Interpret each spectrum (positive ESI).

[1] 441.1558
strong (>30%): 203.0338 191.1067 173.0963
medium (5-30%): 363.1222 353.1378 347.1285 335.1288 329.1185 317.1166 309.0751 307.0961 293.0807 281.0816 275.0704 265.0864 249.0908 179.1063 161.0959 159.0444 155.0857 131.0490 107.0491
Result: Probably not a sample metabolite as such: calcium adduct ion, CaC16H30N2O8Na+. (p = 0.59). Retention 6.1 min.

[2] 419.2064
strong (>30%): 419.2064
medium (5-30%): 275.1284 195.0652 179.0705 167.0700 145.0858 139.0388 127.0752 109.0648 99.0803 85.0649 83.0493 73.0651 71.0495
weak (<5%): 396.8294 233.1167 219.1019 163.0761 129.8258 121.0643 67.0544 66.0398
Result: Likely formula C23H30O7 ([M+H]+, ion C23H31O7+). (p = 0.77). Retention 6.5 min.
Ranked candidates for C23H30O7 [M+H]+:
- 10Z-isocitreoviridinol, COc1cc(=O)oc(C=CC=CC=CC2(C)OC3(C)C(C)OC(C)(C2O)C3O)c1C 0.12
- COc1cc(=O)oc(C=CC=CC=CC(C)(O)C2OC3(C)C(C)OC2(C)C3O)c1C 0.04
- something else 0.84

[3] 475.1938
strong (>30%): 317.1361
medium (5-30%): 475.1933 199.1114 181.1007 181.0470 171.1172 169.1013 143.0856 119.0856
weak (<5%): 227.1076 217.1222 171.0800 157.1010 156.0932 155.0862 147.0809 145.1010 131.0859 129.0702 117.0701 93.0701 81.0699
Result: Likely formula C23H32O9 ([M+Na]+, ion C23H32NaO9+). Class: Prenol lipids. (p = 0.75). Retention 6.5 min.

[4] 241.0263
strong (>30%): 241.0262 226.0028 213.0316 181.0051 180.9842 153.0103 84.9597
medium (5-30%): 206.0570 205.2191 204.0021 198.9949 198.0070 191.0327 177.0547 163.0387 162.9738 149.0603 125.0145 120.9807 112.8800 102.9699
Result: Mass differences fit CO to 213.0316, C2H4O2 to 181.0051. Ion formula probably C11H10ClO4+. (p = 0.87). Retention 5.3 min.

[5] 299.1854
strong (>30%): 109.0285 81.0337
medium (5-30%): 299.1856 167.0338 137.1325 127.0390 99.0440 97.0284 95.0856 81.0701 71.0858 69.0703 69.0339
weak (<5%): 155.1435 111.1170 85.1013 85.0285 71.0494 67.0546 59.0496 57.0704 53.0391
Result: Ion formula probably C16H27O5+. (p = 0.89). Retention 5.7 min.

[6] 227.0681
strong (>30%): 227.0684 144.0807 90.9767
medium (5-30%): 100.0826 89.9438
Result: Ion formula C12H12NaO3+; adduct and structure open. This ion alone may not settle the call. Retention 5.9 min.

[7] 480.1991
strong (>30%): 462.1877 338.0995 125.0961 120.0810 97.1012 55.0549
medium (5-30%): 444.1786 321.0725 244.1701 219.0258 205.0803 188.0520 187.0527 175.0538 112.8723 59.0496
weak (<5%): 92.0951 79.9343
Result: Mass differences fit H2O to 462.1877, 2 H2O to 444.1786. By mass alone: 125.0961 C8H13O+, 120.0810 C8H10N+, 97.1012 C7H13+, 59.0496 C3H7O+. Commonly read as 120.0810 (phenylalanine immonium), though other structures fit. Retention 5.8 min.

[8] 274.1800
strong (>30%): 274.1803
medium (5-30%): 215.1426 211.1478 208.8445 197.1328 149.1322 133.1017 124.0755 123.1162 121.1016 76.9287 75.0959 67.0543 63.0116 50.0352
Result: Main product ions: 197.1328 C15H17+, 133.1017 C10H13+. Ion formula probably C17H24NO2+. (p = 0.82). Retention 6.7 min.

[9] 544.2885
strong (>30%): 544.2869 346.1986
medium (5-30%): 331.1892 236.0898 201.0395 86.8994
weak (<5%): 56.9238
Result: Likely formula C28H43NO8 ([M+Na]+, ion C28H43NNaO8+). (p = 0.90). Retention 6.3 min.

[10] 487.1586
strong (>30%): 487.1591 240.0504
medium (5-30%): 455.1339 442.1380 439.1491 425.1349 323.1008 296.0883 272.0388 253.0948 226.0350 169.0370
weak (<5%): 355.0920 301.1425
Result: Mass differences fit CH3NO to 442.1380. [M+Na]+ of C24H24N4O6; best candidate, uncertain: COC(=O)C(CC1(O)c2ccccc2N2C(=O)C(C)(C)N(O)C21)n1cnc2ccccc2c1=O. This ion alone may not settle the call. (p = 0.59). Retention 6.7 min.

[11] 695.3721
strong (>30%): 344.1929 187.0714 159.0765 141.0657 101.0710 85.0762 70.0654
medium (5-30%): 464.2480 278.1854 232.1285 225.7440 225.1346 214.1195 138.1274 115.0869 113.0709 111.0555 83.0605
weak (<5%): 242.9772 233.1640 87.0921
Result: By mass alone: 159.0765 C6H11N2O3+, 141.0657 C6H9N2O2+, 138.1274 C9H16N+, 115.0869 C5H11N2O+, 113.0709 C5H9N2O+, 101.0710 C4H9N2O+, 85.0762 C4H9N2+, 70.0654 C4H8N+. Commonly read as 70.0654 (proline immonium), though other structures fit. Retention 6.8 min.

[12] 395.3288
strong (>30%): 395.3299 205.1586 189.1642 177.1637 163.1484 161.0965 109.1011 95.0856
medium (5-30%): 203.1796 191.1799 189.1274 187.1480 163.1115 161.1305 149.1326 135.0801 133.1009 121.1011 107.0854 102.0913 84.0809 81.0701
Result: By mass alone: 163.1484 C12H19+, 149.1326 C11H17+, 121.1011 C9H13+, 109.1011 C8H13+, 107.0854 C8H11+, 102.0913 C5H12NO+, 95.0856 C7H11+, 84.0809 C5H10N+. Commonly read as 84.0809 (lysine or pipecolate immonium), though other structures fit. Retention 5.4 min.

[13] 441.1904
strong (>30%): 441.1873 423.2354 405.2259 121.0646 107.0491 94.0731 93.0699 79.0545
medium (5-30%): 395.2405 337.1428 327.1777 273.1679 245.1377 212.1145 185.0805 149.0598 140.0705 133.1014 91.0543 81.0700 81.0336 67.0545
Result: Ion formula probably C25H29O7+. (p = 0.54). Retention 6.7 min.

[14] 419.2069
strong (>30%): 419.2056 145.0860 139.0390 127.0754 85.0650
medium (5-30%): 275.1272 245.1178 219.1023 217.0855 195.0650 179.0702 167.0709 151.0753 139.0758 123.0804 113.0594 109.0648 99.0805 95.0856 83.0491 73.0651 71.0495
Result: [M+H]+ of C23H30O7; a weak lead is 10Z-isocitreoviridinol, COc1cc(=O)oc(C=CC=CC=CC2(C)OC3(C)C(C)OC(C)(C2O)C3O)c1C or something close to it. (p = 0.50). Retention 5.8 min.
Ranked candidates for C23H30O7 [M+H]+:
- 10Z-isocitreoviridinol, COc1cc(=O)oc(C=CC=CC=CC2(C)OC3(C)C(C)OC(C)(C2O)C3O)c1C 0.12
- COc1cc(=O)oc(C=CC=CC=CC(C)(O)C2OC3(C)C(C)OC2(C)C3O)c1C 0.04
- something else 0.84

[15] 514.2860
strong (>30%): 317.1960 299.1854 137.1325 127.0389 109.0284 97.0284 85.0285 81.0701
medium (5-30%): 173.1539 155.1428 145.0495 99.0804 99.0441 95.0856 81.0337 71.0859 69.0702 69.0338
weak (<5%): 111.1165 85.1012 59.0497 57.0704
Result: [M+NH4]+ of C22H40O12; a weak lead is CCCCCCCCCC(=O)OCC1OC(OC2OC(CO)C(O)C(O)C2O)C(O)C(O)C1O or something close to it. Class: Saccharolipids. (p = 0.52). Retention 5.7 min.
Ranked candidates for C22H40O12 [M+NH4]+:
- CCCCCCCCCC(=O)OCC1OC(OC2OC(CO)C(O)C(O)C2O)C(O)C(O)C1O 0.09
- CCCCCCCCCC(=O)OCC1OC(OC2(CO)OC(CO)C(O)C2O)C(O)C(O)C1O 0.07
- CC(C)CCCCCCC(=O)OCC1OC(OC2OC(CO)C(O)C(O)C2O)C(O)C(O)C1O 0.06
- CCCCCCCCC(=O)COCC1OC(OC2C(CO)OC(O)C(O)C2O)C(O)C(O)C1O 0.05
- something else 0.73

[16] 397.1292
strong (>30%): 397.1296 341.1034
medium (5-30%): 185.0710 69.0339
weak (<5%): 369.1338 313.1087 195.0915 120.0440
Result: By mass alone: 69.0339 C4H5O+. Ranked ion formulas (unconfirmed): C23H17N4O3+ (100% of fragment height). Retention 6.7 min.

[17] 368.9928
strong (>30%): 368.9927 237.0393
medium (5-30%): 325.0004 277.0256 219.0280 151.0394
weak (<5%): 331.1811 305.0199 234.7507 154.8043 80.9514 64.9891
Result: Peaks explained: 237.0393 C11H9O6+, 219.0280 C11H7O5+. Likely formula C16H10Cl2O6 ([M+H]+, ion C16H11Cl2O6+). (p = 0.74). Retention 6.8 min.

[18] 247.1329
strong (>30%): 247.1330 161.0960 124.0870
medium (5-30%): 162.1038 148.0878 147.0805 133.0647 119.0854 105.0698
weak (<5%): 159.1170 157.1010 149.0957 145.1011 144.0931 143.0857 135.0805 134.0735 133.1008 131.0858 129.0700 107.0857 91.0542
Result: Likely formula C15H18O3 ([M+H]+, ion C15H19O3+). (p = 0.82). Retention 6.5 min.
Ranked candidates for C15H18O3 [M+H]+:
- Leucodin, CC1=CC(=O)C2=C(C)CCC3C(C)C(=O)OC3C12 0.06
- C=C1C(=O)OC2CC(C)C3CC(=O)C(C)=C3CC12 0.04
- something else 0.90

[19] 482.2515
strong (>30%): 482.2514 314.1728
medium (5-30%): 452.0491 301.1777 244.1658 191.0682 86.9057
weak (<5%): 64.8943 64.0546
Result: Likely formula C26H37NO6 ([M+Na]+, ion C26H37NNaO6+). (p = 0.78). Retention 6.3 min.
Ranked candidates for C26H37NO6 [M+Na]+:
- 8-desmethoxy-isomigrastatin, CC(=CC(C)C(=O)CCCC1CC(=O)NC(=O)C1)C1OC(=O)C=CCCC=CCC(O)C1C 0.12
- CC1=CC(C)C(O)CC=CCCC=CC(=O)OC1C(C)C(=O)CCCC1CC(=O)NC(=O)C1 0.04
- something else 0.84

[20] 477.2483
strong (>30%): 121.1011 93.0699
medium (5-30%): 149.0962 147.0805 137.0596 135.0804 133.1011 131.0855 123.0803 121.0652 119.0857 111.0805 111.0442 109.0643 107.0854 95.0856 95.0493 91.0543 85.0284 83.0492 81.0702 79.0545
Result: Ion formula probably C26H37O8+. (p = 0.72). Retention 6.9 min.

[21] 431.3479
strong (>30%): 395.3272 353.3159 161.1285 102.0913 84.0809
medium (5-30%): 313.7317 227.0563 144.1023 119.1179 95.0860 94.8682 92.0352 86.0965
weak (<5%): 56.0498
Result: Mass differences fit 2 H2O to 395.3272. Ion formula probably C23H47N2O5+. Class: Fatty Acyls. (p = 0.79). Retention 5.4 min.

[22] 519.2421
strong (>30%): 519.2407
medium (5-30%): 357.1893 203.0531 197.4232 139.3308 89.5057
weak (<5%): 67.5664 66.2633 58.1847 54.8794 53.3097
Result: Mass differences fit C6H10O5 to 357.1893. [M+Na]+ of C22H40O12; a weak lead is CCCCCCCCCC(=O)OCC1OC(OC2OC(CO)C(O)C(O)C2O)C(O)C(O)C1O or something close to it. Class: Saccharolipids. This ion alone may not settle the call. (p = 0.51). Retention 5.6 min.

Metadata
Acquired on: Q Exactive
Preparation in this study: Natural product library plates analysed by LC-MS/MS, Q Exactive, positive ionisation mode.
Run details: material: natural product library plate; method: Q Exactive, positive mode
Dataset: NIH NPAC ACONN Natural Products - Q-Exactive - Positive
Tags: Natural Products
